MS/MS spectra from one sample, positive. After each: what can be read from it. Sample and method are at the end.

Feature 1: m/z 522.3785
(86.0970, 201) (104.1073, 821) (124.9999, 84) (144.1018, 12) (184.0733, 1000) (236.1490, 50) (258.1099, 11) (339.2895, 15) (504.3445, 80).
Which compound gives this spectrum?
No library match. No confident formula. Small ions: 104.1073 C5H14NO+, 86.0970 C5H12N+. RT = 616 s

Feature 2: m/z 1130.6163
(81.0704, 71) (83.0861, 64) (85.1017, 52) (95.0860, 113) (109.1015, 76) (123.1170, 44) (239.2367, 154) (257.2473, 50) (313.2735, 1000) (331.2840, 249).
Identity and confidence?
A weak lead: SQMG 16:0, C25H48O11S, [2M+NH4]+. This ion alone may not settle the call. RT = 600 s.
Peaks:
331.2840: C19H39O4+
313.2735: C19H37O3+
257.2473: C16H33O2+
239.2367: C16H31O+
123.1170: C9H15+
109.1015: C8H13+
95.0860: C7H11+
85.1017: C6H13+
83.0861: C6H11+
81.0704: C6H9+

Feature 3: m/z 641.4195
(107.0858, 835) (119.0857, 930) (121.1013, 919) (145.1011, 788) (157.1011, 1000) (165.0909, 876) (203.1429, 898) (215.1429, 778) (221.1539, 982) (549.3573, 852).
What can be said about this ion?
Ion C42H57O5+, likely [M+H]+ of C42H56O5; structure open. RT = 640 s.
Peaks:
549.3573: C35H49O5+
221.1539: C14H21O2+
215.1429: C15H19O+
203.1429: C14H19O+
165.0909: C10H13O2+
157.1011: C12H13+
145.1011: C11H13+
121.1013: C9H13+
119.0857: C9H11+
107.0858: C8H11+

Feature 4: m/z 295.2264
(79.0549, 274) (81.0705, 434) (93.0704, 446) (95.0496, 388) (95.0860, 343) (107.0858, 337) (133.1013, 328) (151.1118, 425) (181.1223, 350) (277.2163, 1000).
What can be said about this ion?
A weak lead: FA 18:3;O, C18H30O3, [M+H]+. RT = 623 s.
Peaks:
277.2163: C18H29O2+
181.1223: C11H17O2+
151.1118: C10H15O+
133.1013: C10H13+
107.0858: C8H11+
95.0860: C7H11+
95.0496: C6H7O+
93.0704: C7H9+
81.0705: C6H9+
79.0549: C6H7+

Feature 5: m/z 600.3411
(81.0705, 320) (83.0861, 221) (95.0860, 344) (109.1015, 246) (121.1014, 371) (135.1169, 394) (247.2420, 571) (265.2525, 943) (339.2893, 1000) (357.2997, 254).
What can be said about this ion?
A weak lead: SQMG 18:1, C27H50O11S, [M+NH4]+. RT = 614 s.
Peaks:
357.2997: C21H41O4+
339.2893: C21H39O3+
265.2525: C18H33O+
247.2420: C18H31+
135.1169: C10H15+
121.1014: C9H13+
109.1015: C8H13+
95.0860: C7H11+
83.0861: C6H11+
81.0705: C6H9+

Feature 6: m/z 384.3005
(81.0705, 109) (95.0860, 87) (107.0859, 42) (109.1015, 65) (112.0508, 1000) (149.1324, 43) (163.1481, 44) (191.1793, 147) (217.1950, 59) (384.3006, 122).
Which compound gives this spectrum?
Ion C24H38N3O+, likely [M+H]+ of C24H37N3O; structure open. RT = 601 s.
Peaks:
384.3006: C24H38N3O+ (precursor)
217.1950: C16H25+
191.1793: C14H23+
163.1481: C12H19+
149.1324: C11H17+
112.0508: C4H6N3O+
109.1015: C8H13+
107.0859: C8H11+
95.0860: C7H11+
81.0705: C6H9+

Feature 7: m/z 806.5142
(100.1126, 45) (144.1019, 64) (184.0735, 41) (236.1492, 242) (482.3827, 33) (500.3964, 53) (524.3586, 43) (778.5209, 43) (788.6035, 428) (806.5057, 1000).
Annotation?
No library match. No confident formula. Small ions: 144.1019 C7H14NO2+, 100.1126 C6H14N+. RT = 609 s

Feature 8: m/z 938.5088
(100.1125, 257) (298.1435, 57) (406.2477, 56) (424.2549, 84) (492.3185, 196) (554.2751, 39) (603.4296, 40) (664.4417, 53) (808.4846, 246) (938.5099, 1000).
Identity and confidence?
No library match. No confident formula. Small ions: 100.1125 C6H14N+. RT = 607 s

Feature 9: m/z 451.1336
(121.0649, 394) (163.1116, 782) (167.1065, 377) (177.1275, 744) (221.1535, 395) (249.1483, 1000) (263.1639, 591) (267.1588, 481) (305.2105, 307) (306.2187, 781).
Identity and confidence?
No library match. No confident formula. Small ions: 163.1116 C11H15O+, 121.0649 C8H9O+. RT = 619 s

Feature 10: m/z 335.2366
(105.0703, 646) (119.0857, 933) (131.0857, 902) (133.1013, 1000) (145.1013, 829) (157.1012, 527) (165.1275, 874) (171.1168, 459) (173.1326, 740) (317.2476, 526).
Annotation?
Ion formula probably C24H31O+. RT = 624 s.
Peaks:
173.1326: C13H17+
171.1168: C13H15+
165.1275: C11H17O+
157.1012: C12H13+
145.1013: C11H13+
133.1013: C10H13+
131.0857: C10H11+
119.0857: C9H11+
105.0703: C8H9+

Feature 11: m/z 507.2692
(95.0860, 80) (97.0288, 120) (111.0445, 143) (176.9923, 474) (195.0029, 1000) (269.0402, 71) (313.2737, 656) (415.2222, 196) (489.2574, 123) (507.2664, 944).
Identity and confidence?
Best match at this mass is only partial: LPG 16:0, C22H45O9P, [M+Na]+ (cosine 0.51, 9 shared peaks). Ranked ion formulas (unconfirmed): C22H45NaO9P+ (93% of fragment height). The first would be C22H45O9P as [M+Na]+. Under C22H45NaO9P+: main product ions: 415.2222 C19H37NaO6P+, 313.2737 C19H37O3+, 269.0402 C6H15NaO8P+, 195.0029 C3H9NaO6P+, 176.9923 C3H7NaO5P+, 111.0445 C6H7O2+, 97.0288 C5H5O2+, 95.0860 C7H11+. RT = 614 s

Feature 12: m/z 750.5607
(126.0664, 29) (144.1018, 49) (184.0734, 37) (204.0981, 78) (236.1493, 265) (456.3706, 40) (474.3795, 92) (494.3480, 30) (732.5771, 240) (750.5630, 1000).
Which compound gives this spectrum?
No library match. No confident formula. Small ions: 144.1018 C7H14NO2+, 126.0664 C5H8N3O+. RT = 620 s

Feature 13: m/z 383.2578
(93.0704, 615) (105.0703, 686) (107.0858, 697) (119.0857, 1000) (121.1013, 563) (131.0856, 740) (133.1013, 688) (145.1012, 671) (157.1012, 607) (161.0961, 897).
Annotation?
The ion is C25H35O3+. A better scan would help confirm this. RT = 618 s.
Peaks:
161.0961: C11H13O+
157.1012: C12H13+
145.1012: C11H13+
133.1013: C10H13+
131.0856: C10H11+
121.1013: C9H13+
119.0857: C9H11+
107.0858: C8H11+
105.0703: C8H9+
93.0704: C7H9+
Chance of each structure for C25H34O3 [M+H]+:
0.22 5,6-epoxy-3-hydroxy-5,6-dihydro-12'-apo-beta-caroten-12'-al, CC(C=O)=CC=CC=C(C)C=CC=C(C)C=CC12OC1(C)CC(O)CC2(C)C
0.03 CC(C=O)=CC=CC=C(C)C=CC=C(C)C=C=C1C(C)(C)CC(O)CC1(C)O
0.03 CC(C=CC=C(C)C=CC1=C(C)C(=O)C(O)CC1(C)C)=CC=CC=C(C)CO (in silico)
0.72 something else

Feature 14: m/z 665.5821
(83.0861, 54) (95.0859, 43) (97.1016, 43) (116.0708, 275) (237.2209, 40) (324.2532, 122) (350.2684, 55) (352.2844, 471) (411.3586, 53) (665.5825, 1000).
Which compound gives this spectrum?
Ion formula probably C40H77N2O5+. RT = 641 s.
Peaks:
665.5825: C40H77N2O5+ (precursor)
411.3586: C24H47N2O3+
352.2844: C21H38NO3+
350.2684: C21H36NO3+
324.2532: C19H34NO3+
237.2209: C16H29O+
116.0708: C5H10NO2+
97.1016: C7H13+
95.0859: C7H11+
83.0861: C6H11+
Chance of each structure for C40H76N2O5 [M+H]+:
0.15 CCCCCCC=CCCCCCCCC(=O)OC(CCCCCCCCCC)CCCCCCCC(=O)NC(CCCN)C(=O)O
0.08 CCCCCCCCCCCCCC(CC(=O)NC(CCCN)C(=O)O)OC(=O)CCCCCCCCCC1CC1CCCCCC
0.06 CCCCCCCCCC=CCCCCCCCC(=O)OC(CCCCCCCC)CCCCCCC(=O)NC(CCCN)C(=O)O
0.71 something else

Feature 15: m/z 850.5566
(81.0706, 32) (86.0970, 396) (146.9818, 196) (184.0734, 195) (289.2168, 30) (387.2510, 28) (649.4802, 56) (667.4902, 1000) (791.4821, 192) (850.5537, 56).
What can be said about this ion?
Ion formula probably C45H82NNaO10P+. RT = 640 s.
Peaks:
850.5537: C45H82NNaO10P+ (precursor)
791.4821: C42H73NaO10P+
146.9818: C2H5NaO4P+
86.0970: C5H12N+

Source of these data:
Source given for the study: environmental samples
MS platform: Q Exactive
Study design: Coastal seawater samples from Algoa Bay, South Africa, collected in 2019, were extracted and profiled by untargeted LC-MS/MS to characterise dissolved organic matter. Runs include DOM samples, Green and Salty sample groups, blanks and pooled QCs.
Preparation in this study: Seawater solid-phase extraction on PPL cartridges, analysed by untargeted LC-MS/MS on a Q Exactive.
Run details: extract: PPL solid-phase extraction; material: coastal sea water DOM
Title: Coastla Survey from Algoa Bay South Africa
